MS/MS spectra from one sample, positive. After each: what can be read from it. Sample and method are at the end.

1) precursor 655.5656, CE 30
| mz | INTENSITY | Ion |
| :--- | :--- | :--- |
| 57.071 | 100 | C4H9+ |
| 67.055 | 45 | C5H7+ |
| 71.086 | 64 | C5H11+ |
| 79.055 | 30 | C6H7+ |
| 81.070 | 71 | C6H9+ |
| 91.055 | 67 | C7H7+ |
| 92.076 | 40 |  |
| 93.070 | 44 | C7H9+ |
| 95.086 | 59 | C7H11+ |
| 109.102 | 40 | C8H13+ |
What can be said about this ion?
Best ion formula, uncertain: C43H75O4+. It comes off at 9.2 min.

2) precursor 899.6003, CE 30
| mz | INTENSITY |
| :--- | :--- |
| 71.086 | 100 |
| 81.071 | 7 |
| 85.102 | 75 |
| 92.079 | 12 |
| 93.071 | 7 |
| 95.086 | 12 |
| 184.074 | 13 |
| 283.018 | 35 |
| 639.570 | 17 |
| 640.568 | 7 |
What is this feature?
By mass alone: 95.086 C7H11+, 93.071 C7H9+, 85.102 C6H13+, 81.071 C6H9+, 71.086 C5H11+. It comes off at 9.2 min.

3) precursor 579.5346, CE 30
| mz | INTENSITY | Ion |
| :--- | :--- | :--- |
| 57.071 | 94 | C4H9+ |
| 69.071 | 48 | C5H9+ |
| 71.086 | 84 | C5H11+ |
| 81.071 | 55 | C6H9+ |
| 83.086 | 48 | C6H11+ |
| 85.102 | 66 | C6H13+ |
| 95.086 | 100 | C7H11+ |
| 97.101 | 26 | C7H13+ |
| 136.941 | 76 |  |
| 563.733 | 24 |  |
Identity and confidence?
C37H71O4+; most likely C37H72O5 as [M+H-H2O]+. No structure assigned. Likely class: Glycerolipids. It comes off at 9.2 min.

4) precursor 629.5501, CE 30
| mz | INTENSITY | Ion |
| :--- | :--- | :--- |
| 57.071 | 95 | C4H9+ |
| 67.055 | 53 | C5H7+ |
| 71.086 | 89 | C5H11+ |
| 79.055 | 45 | C6H7+ |
| 81.071 | 72 | C6H9+ |
| 85.102 | 55 | C6H13+ |
| 93.070 | 74 | C7H9+ |
| 95.086 | 96 | C7H11+ |
| 109.102 | 46 | C8H13+ |
| 341.305 | 100 |  |
Which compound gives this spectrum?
Best ion formula, uncertain: C41H73O4+. It comes off at 9.3 min.

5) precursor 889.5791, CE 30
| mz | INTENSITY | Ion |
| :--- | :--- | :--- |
| 67.055 | 13 | C5H7+ |
| 71.086 | 20 | C5H11+ |
| 81.071 | 20 | C6H9+ |
| 85.102 | 13 | C6H13+ |
| 93.071 | 14 | C7H9+ |
| 95.086 | 26 | C7H11+ |
| 109.102 | 14 | C8H13+ |
| 283.019 | 100 |  |
| 341.305 | 46 |  |
| 629.551 | 25 | C41H73O4+ |
What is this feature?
Best ion formula, uncertain: C47H86O13P+. Likely class: Glycerophospholipids. Another ion of the same compound would help confirm this. It comes off at 9.3 min.

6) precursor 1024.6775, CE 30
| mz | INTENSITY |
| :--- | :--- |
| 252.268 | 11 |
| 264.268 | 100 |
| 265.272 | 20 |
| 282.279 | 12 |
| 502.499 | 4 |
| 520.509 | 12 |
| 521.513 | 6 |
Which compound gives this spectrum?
The ion is C52H98NO18+. It comes off at 9.3 min.

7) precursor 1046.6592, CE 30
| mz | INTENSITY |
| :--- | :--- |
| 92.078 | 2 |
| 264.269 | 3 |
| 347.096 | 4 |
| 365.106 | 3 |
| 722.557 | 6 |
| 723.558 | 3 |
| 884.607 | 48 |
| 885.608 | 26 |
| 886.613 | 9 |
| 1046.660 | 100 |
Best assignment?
The ion is C52H97NNaO18+. It comes off at 9.3 min.

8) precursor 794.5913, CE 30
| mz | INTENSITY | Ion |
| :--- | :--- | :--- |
| 57.071 | 24 | C4H9+ |
| 69.071 | 18 | C5H9+ |
| 81.071 | 27 | C6H9+ |
| 83.086 | 21 | C6H11+ |
| 95.086 | 33 | C7H11+ |
| 97.102 | 20 | C7H13+ |
| 109.101 | 22 | C8H13+ |
| 184.073 | 50 | C5H15NO4P+ |
| 605.549 | 100 |  |
| 606.554 | 46 |  |
Best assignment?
Best ion formula, uncertain: C42H85NO10P+. Another ion of the same compound would help confirm this. It comes off at 9.3 min.

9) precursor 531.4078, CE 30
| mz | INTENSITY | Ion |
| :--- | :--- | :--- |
| 57.071 | 30 | C4H9+ |
| 69.071 | 4 | C5H9+ |
| 71.086 | 27 | C5H11+ |
| 73.029 | 23 | C3H5O2+ |
| 85.102 | 16 | C6H13+ |
| 88.113 | 7 |  |
| 97.102 | 7 | C7H13+ |
| 105.001 | 100 | C3H5O2S+ |
| 123.012 | 5 | C3H7O3S+ |
| 202.970 | 5 |  |
What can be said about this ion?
[M+H]+ of C30H58O5S; probably CCCCCCCCCCCCOC(=O)CCSCCC(=O)OCCCCCCC(O)CCCCC or a near isomer. It comes off at 9.3 min.
Possible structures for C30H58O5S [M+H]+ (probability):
  0.30 Didodecyl 3,3'-sulphinylbispropionate, CCCCCCCCCCCCOC(=O)CC[S+]([O-])CCC(=O)OCCCCCCCCCCCC
  0.05 CCCCCCCCCCCCOC(=O)CCSCCC(=O)OCCCCCCC(O)CCCCC
  0.04 CCCCCCCCCCCCOC(=O)CCSCC(O)C(=O)OCCCCCCCCCCCC
  0.03 CC(C)CCCCCCCCCOC(=O)CC[S+]([O-])CCC(=O)OCCCCCCCCCC(C)C (in silico)
  0.03 CCCCCCCCCCCCOC(=O)CCSCCC(=O)OCCCCCCCCCCCCO (in silico)
  0.55 none of these

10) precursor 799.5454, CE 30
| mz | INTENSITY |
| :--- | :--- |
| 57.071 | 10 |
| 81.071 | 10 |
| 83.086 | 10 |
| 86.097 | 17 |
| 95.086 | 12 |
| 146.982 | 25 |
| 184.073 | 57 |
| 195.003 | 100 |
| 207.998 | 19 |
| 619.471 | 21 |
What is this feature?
By mass alone: 95.086 C7H11+, 86.097 C5H12N+, 83.086 C6H11+, 81.071 C6H9+. It comes off at 9.4 min.

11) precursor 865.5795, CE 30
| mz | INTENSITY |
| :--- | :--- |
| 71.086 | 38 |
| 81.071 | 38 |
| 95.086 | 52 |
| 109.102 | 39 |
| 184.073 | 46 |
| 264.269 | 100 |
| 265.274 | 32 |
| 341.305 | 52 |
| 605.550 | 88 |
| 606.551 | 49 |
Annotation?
By mass alone: 109.102 C8H13+, 95.086 C7H11+, 81.071 C6H9+, 71.086 C5H11+. It comes off at 9.4 min.

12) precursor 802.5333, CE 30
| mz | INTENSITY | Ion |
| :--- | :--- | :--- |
| 81.071 | 10 | C6H9+ |
| 86.097 | 65 | C5H12N+ |
| 95.086 | 9 | C7H11+ |
| 146.982 | 100 | C2H5NaO4P+ |
| 184.074 | 54 |  |
| 195.003 | 13 | C3H9NaO6P+ |
| 619.470 | 56 | C32H69NaO7P+ (C12H9NO lost) |
| 620.474 | 34 |  |
| 621.478 | 12 |  |
| 743.466 | 11 | C41H69NaO8P+ (C3H9N lost) |
What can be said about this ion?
The ion is C44H78NNaO8P+. Likely class: Glycerophospholipids. It comes off at 9.4 min.

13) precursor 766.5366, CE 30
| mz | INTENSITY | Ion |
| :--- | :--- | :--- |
| 71.086 | 8 | C5H11+ |
| 81.071 | 11 | C6H9+ |
| 83.086 | 8 | C6H11+ |
| 86.097 | 13 | C5H12N+ |
| 93.071 | 7 | C7H9+ |
| 95.086 | 11 | C7H11+ |
| 146.982 | 10 |  |
| 184.073 | 100 | C5H15NO4P+ |
| 266.284 | 14 |  |
| 364.262 | 10 | C18H39NO4P+ |
What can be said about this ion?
C43H77NO8P+; most likely C43H76NO8P as [M+H]+. No structure assigned. Likely class: Glycerophospholipids. It comes off at 9.4 min.

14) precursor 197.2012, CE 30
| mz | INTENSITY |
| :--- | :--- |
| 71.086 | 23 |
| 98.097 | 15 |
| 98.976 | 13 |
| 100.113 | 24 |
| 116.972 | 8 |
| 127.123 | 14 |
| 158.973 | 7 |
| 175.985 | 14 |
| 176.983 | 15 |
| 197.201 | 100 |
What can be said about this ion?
Best ion formula, uncertain: C12H25N2+. The call may need more than this one scan. It comes off at 9.4 min.

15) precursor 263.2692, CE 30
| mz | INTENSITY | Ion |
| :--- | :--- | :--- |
| 98.976 | 5 |  |
| 118.123 | 4 |  |
| 132.138 | 100 | C7H18NO+ (C7H17NO lost) |
| 133.142 | 9 |  |
| 146.154 | 18 | C8H20NO+ (C6H15NO lost) |
| 160.045 | 5 |  |
What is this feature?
C14H35N2O2+; most likely C7H17NO as [2M+H]+. No structure assigned. Another ion of the same compound would help confirm this. It comes off at 9.4 min.

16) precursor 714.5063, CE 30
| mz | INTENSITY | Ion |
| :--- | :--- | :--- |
| 67.055 | 11 | C5H7+ |
| 69.071 | 6 | C5H9+ |
| 81.071 | 15 | C6H9+ |
| 86.097 | 9 | C5H12N+ |
| 95.086 | 11 | C7H11+ |
| 121.102 | 6 | C9H13+ |
| 184.073 | 100 |  |
| 185.077 | 7 |  |
| 573.487 | 24 | C35H66NaO4+ (C2H8NO4P lost) |
| 574.493 | 13 |  |
Best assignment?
Best ion formula, uncertain: C37H74NNaO8P+. Another ion of the same compound would help confirm this. It comes off at 9.4 min.

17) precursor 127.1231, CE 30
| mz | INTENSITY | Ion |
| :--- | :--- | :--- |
| 56.050 | 18 | C3H6N+ (C4H9N lost) |
| 58.066 | 87 | C3H8N+ (C4H7N lost) |
| 59.069 | 3 |  |
| 70.066 | 22 | C4H8N+ (C3H7N lost) |
| 72.082 | 4 | C4H10N+ (C3H5N lost) |
| 88.113 | 9 | C5H14N+ (C2HN lost) |
| 99.081 | 3 |  |
| 110.097 | 3 |  |
| 127.123 | 100 | C7H15N2+ precursor |
Identity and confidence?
C7H15N2+; most likely C7H14N2 as [M+H]+. No structure assigned. It comes off at 9.4 min.

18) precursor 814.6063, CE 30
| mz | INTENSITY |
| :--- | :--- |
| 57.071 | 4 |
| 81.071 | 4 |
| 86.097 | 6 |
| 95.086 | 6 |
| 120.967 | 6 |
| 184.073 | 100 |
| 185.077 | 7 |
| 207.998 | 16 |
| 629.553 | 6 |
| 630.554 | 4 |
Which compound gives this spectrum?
By mass alone: 95.086 C7H11+, 86.097 C5H12N+. It comes off at 9.4 min.

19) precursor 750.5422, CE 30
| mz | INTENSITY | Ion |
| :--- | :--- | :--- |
| 57.071 | 9 | C4H9+ |
| 71.086 | 7 | C5H11+ |
| 85.102 | 6 | C6H13+ |
| 86.097 | 13 | C5H12N+ |
| 92.079 | 6 |  |
| 95.086 | 6 | C7H11+ |
| 146.982 | 14 |  |
| 184.073 | 100 | C5H15NO4P+ |
| 185.077 | 7 |  |
| 569.449 | 5 |  |
What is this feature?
C43H77NO7P+; most likely C43H76NO7P as [M+H]+. No structure assigned. Likely class: Glycerophospholipids. It comes off at 9.4 min.

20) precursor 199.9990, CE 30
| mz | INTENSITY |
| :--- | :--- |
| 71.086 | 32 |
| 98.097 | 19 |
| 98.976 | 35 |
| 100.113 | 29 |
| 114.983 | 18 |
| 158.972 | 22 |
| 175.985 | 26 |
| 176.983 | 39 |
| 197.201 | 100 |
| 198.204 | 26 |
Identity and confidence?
No annotation. The spectrum may be mixed. It comes off at 9.5 min.

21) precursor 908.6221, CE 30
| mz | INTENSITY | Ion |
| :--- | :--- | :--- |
| 71.086 | 26 | C5H11+ |
| 81.071 | 43 | C6H9+ |
| 83.086 | 22 | C6H11+ |
| 92.076 | 25 |  |
| 95.086 | 40 | C7H11+ |
| 109.102 | 28 | C8H13+ |
| 184.073 | 31 | C5H15NO4P+ |
| 341.305 | 58 |  |
| 631.567 | 100 | C41H75O4+ |
| 632.564 | 46 | C40H74NO4+ |
Annotation?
Best ion formula, uncertain: C47H91NO13P+. This scan alone may not settle the call. It comes off at 9.5 min.

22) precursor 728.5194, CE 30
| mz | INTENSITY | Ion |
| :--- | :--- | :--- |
| 86.097 | 32 | C5H12N+ |
| 146.982 | 55 | C2H5NaO4P+ |
| 184.073 | 100 |  |
| 523.473 | 7 |  |
| 542.491 | 23 |  |
| 543.494 | 17 |  |
| 545.452 | 9 |  |
| 666.483 | 9 |  |
| 667.487 | 7 |  |
| 669.448 | 4 |  |
Best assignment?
Best ion formula, uncertain: C38H76NNaO8P+. It comes off at 9.5 min.

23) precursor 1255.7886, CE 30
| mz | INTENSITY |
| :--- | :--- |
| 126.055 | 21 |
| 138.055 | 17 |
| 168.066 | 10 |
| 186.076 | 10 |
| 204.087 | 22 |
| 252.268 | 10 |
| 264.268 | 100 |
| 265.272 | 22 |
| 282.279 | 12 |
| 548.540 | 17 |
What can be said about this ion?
The ion is C62H115N2O23+. It comes off at 9.5 min.

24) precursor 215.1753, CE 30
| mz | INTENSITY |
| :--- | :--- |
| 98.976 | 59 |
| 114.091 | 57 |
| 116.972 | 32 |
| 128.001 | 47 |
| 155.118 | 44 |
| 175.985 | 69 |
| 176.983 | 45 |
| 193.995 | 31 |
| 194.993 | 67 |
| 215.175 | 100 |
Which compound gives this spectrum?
Best ion formula, uncertain: C11H23N2O2+. The call may need more than this one scan. Much of the strong signal is not assigned to this ion. It comes off at 9.5 min.

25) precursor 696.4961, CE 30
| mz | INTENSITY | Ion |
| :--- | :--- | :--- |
| 67.055 | 59 | C5H7+ |
| 81.071 | 64 | C6H9+ |
| 91.055 | 49 | C7H7+ |
| 93.070 | 56 | C7H9+ |
| 95.086 | 64 | C7H11+ |
| 109.102 | 41 | C8H13+ |
| 119.086 | 100 | C9H11+ |
| 121.101 | 56 | C9H13+ |
| 146.981 | 37 |  |
| 333.242 | 69 |  |
Identity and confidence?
Best ion formula, uncertain: C39H71NO7P+. Another ion of the same compound would help confirm this. It comes off at 9.5 min.

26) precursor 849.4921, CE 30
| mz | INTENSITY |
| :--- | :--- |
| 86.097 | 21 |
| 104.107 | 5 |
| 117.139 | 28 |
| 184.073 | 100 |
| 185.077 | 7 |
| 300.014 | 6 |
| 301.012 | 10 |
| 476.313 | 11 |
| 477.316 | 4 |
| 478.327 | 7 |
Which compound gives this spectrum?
By mass alone: 117.139 C6H17N2+, 104.107 C5H14NO+, 86.097 C5H12N+. It comes off at 9.6 min.

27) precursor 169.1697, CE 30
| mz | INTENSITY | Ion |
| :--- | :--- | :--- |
| 71.086 | 17 | C5H11+ (C5H10N2 lost) |
| 72.082 | 17 | C4H10N+ (C6H11N lost) |
| 83.086 | 6 | C6H11+ (C4H10N2 lost) |
| 86.097 | 23 | C5H12N+ (C5H9N lost) |
| 100.113 | 17 | C6H14N+ (C4H7N lost) |
| 110.097 | 8 | C7H12N+ (C3H9N lost) |
| 111.092 | 8 | C6H11N2+ (C4H10 lost) |
| 123.117 | 17 | C9H15+ (CH6N2 lost) |
| 141.127 | 19 |  |
| 169.170 | 100 | C10H21N2+ precursor |
Best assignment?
Best ion formula, uncertain: C10H21N2+. It comes off at 9.6 min.

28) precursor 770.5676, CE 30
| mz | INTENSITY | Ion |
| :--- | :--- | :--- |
| 86.097 | 16 | C5H12N+ |
| 125.000 | 3 |  |
| 146.982 | 3 |  |
| 162.956 | 8 |  |
| 184.073 | 100 | C5H15NO4P+ |
| 185.077 | 7 |  |
What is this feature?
Best ion formula, uncertain: C43H81NO8P+. It comes off at 9.6 min.

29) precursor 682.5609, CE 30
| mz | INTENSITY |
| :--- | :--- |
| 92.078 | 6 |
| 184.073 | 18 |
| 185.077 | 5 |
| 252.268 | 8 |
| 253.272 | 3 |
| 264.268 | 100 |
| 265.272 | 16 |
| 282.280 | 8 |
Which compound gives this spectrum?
The ion is C40H76NO7+. It comes off at 9.6 min.

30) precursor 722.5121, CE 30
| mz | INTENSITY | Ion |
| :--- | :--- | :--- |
| 86.097 | 8 | C5H12N+ |
| 125.000 | 4 |  |
| 184.073 | 100 | C5H15NO4P+ |
| 185.077 | 7 |  |
| 359.258 | 3 |  |
What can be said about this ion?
Best ion formula, uncertain: C41H73NO7P+. It comes off at 9.6 min.

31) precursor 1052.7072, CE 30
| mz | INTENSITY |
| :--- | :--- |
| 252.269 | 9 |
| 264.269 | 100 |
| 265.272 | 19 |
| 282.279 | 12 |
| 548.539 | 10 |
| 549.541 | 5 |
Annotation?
The ion is C54H102NO18+. It comes off at 9.7 min.

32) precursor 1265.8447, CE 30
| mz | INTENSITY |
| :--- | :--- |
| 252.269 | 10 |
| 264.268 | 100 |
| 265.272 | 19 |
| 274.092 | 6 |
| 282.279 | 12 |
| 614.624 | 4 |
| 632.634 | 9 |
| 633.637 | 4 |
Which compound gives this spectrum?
The ion is C65H121N2O21+. It comes off at 9.7 min.

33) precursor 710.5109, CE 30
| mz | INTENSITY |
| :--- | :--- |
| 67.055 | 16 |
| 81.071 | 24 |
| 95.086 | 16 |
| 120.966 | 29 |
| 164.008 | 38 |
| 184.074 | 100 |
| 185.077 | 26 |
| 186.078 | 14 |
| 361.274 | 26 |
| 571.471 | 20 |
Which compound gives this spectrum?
By mass alone: 95.086 C7H11+, 81.071 C6H9+. It comes off at 9.7 min.

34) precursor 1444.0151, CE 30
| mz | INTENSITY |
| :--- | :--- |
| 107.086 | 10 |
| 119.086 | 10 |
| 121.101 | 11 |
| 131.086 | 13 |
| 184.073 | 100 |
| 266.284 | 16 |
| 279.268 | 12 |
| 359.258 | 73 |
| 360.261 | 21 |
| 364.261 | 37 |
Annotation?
Best ion formula, uncertain: C82H145N2O14P2+. Another ion of the same compound would help confirm this. It comes off at 9.7 min.

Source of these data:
Species: Homo sapiens
MS platform: Thermo Q Exactive Orbitrap
Genotype: IFITM3 overexpression
Strain: THP1
Material: cultured cells
This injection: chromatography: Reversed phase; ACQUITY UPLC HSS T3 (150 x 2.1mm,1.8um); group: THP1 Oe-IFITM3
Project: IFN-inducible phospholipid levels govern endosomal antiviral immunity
